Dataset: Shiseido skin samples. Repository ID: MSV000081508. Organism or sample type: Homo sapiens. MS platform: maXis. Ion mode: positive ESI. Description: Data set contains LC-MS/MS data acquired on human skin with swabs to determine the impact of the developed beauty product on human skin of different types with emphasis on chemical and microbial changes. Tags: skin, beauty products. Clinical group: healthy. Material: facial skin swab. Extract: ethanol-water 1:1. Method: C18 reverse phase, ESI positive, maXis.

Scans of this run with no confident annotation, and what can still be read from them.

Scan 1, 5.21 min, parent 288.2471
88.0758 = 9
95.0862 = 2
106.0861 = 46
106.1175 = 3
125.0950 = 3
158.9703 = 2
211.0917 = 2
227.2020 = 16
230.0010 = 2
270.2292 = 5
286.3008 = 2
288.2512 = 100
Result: By mass alone: 88.0758 C4H10NO+. Formula: undetermined. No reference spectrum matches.

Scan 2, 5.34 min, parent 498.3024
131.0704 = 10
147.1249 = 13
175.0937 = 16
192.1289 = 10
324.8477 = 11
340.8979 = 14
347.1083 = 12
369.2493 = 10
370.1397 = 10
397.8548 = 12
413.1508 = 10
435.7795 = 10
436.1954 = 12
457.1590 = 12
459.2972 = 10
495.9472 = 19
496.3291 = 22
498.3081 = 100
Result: Best ion formula, uncertain: C21H44N3O10+. This scan alone may not settle the call.

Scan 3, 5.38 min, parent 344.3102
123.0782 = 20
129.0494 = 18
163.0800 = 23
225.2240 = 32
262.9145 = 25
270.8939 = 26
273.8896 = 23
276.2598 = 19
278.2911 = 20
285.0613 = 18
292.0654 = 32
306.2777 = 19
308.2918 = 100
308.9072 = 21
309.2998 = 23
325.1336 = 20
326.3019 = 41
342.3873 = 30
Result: Precursor loses H2O to 326.3019, 2 H2O to 308.2918. Formula: undetermined. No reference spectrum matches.

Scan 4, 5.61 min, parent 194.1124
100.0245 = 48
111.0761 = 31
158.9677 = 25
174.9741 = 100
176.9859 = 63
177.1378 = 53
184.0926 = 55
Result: Likely inorganic or metal-containing ion. This scan alone may not settle the call.

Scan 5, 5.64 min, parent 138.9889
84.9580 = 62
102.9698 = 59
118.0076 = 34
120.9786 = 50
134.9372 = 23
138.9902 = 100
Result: Likely inorganic or metal-containing ion.

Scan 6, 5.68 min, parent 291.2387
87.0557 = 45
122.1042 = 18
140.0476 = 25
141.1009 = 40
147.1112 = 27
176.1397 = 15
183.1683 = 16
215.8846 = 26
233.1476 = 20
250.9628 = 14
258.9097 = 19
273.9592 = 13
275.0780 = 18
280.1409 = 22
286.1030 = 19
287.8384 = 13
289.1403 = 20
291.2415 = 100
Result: By mass alone: 147.1112 C6H15N2O2+, 87.0557 C3H7N2O+. Formula: undetermined. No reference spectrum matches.

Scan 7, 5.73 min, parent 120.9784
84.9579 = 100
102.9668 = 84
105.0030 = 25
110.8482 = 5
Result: Likely inorganic or metal-containing ion.

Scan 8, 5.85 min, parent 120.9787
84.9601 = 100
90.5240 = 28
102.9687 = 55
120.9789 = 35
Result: Likely inorganic or metal-containing ion. This scan alone may not settle the call.

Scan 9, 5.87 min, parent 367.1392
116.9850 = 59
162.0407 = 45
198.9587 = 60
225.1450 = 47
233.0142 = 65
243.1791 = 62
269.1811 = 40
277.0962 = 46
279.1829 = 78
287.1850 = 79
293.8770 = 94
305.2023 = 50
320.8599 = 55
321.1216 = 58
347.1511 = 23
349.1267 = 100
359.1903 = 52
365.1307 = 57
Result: Precursor loses H2O to 349.1267, SO3 to 287.1850. Formula: undetermined. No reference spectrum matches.

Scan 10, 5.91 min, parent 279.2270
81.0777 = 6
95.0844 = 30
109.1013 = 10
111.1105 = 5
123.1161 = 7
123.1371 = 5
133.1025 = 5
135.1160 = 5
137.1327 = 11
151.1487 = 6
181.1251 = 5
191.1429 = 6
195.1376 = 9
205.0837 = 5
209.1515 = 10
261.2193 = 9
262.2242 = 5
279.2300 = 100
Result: Tentative formulas, best first: C13H31N2O4+, score 0.17. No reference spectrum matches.

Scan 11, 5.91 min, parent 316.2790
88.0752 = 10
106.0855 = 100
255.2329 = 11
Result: By mass alone: 106.0855 C4H12NO2+, 88.0752 C4H10NO+. Formula: undetermined. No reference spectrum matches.

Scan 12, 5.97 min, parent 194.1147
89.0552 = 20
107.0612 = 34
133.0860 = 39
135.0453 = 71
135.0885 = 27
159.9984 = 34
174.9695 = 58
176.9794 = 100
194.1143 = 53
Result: Likely inorganic or metal-containing ion. This scan alone may not settle the call.

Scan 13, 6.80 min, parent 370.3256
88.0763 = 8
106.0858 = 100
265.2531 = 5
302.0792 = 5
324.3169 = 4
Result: By mass alone: 106.0858 C4H12NO2+, 88.0763 C4H10NO+. Formula: undetermined. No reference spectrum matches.

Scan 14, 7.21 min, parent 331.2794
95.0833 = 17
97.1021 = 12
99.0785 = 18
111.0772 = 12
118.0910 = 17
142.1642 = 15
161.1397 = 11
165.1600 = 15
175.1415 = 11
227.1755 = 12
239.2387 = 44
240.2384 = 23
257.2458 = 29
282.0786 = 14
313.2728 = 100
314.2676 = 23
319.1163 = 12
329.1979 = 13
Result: By mass alone: 161.1397 C6H17N4O+, 97.1021 C7H13+. Formula: undetermined. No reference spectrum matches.

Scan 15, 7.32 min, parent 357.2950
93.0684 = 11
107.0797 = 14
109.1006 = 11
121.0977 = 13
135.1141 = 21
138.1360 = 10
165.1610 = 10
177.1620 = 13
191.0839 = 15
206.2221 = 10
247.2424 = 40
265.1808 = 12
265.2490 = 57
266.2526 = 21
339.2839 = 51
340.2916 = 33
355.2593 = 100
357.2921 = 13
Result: Precursor loses H2O to 339.2839. By mass alone: 107.0797 C3H11N2O2+. Formula: undetermined. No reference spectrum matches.

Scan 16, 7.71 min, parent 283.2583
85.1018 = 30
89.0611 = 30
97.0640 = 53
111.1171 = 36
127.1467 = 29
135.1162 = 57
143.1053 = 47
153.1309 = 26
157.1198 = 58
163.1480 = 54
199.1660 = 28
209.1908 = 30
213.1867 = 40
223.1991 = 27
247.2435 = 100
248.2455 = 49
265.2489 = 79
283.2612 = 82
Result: Precursor loses H2O to 265.2489. Formula: undetermined. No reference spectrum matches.

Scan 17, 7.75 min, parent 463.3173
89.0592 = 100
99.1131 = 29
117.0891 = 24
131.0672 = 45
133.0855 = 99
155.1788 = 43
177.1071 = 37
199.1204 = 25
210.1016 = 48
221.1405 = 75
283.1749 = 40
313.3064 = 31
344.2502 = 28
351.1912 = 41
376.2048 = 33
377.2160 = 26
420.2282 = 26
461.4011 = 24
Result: By mass alone: 155.1788 C11H23+, 89.0592 C4H9O2+. Often a marker: 89.0592 (polyethylene glycol unit); isomers are possible. Formula: undetermined. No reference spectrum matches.

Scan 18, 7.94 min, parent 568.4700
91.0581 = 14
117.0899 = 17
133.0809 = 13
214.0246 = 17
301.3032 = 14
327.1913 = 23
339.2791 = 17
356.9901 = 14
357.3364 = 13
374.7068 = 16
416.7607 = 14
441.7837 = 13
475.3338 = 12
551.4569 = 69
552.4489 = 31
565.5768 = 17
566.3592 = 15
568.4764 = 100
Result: Best ion formula, uncertain: C30H64NO8+. What was isolated is the M+2 isotope of that ion.

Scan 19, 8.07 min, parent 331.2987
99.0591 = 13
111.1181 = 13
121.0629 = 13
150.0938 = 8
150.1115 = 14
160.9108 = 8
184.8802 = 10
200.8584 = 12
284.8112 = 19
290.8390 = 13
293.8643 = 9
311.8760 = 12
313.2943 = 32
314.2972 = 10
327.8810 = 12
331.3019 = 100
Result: By mass alone: 111.1181 C8H15+. Formula: undetermined. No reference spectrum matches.

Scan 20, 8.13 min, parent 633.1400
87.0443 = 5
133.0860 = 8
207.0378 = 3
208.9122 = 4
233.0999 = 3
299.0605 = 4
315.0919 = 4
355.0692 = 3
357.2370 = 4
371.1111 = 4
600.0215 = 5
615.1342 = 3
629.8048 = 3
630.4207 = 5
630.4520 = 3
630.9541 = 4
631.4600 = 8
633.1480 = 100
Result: Best ion formula, uncertain: C27H30NaO16+. This scan alone may not settle the call.

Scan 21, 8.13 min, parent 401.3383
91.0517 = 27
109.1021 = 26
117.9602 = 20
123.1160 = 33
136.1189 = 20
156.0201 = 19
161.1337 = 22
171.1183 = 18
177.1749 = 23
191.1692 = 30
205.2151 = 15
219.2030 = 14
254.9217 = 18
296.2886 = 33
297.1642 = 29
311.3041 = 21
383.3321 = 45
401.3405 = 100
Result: Best ion formula, uncertain: C27H45O2+. This scan alone may not settle the call.

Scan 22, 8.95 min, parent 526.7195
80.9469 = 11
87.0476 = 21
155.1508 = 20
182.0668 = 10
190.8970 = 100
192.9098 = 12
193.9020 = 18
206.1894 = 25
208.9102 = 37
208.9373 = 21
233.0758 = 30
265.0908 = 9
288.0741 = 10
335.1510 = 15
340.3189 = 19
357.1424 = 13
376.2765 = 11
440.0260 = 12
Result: Likely inorganic or metal-containing ion. This scan alone may not settle the call.

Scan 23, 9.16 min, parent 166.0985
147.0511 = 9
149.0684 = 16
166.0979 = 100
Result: Best ion formula, uncertain: C8H12N3O+. This scan alone may not settle the call.

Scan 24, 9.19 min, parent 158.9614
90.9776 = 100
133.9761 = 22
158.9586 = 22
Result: Likely inorganic or metal-containing ion. This scan alone may not settle the call.

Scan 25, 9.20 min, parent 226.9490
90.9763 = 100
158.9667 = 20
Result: Likely salt cluster ion: C3H3O6Na4+. This scan alone may not settle the call.
